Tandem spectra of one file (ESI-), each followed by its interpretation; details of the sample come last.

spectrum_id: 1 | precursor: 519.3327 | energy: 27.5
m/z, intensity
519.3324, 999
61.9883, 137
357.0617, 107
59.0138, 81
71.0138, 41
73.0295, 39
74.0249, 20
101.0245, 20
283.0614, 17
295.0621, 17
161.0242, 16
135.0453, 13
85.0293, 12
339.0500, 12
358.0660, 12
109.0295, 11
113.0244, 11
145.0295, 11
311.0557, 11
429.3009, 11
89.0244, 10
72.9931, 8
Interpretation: Ion formula probably C30H47O7-.

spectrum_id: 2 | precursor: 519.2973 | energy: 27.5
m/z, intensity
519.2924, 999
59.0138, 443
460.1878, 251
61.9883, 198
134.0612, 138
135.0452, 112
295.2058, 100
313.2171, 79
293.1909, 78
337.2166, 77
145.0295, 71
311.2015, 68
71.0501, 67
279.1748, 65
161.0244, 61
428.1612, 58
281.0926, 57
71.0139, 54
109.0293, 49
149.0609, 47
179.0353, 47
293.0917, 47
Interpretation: Fragments with one fitting formula: 134.0612 C8H8NO-, 109.0293 C6H5O2-, 71.0501 C4H7O-, 71.0139 C3H3O2-, 59.0138 C2H3O2-.

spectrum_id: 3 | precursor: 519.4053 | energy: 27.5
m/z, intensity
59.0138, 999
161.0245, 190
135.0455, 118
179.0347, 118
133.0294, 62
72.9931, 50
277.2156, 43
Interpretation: Ranked ion formulas (unconfirmed): C32H55O5- 0.89. Assuming C32H55O5-: fragment formulas: 179.0347 C9H7O4-, 161.0245 C9H5O3-, 135.0455 C8H7O2-, 133.0294 C8H5O2-, 72.9931 C2HO3-, 59.0138 C2H3O2-.

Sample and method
Study organism: Perilla frutescens
Acquired on: Q Exactive
Data set: Reference metabolome of Perilla frutescens, several tissues, redundant spectra removed
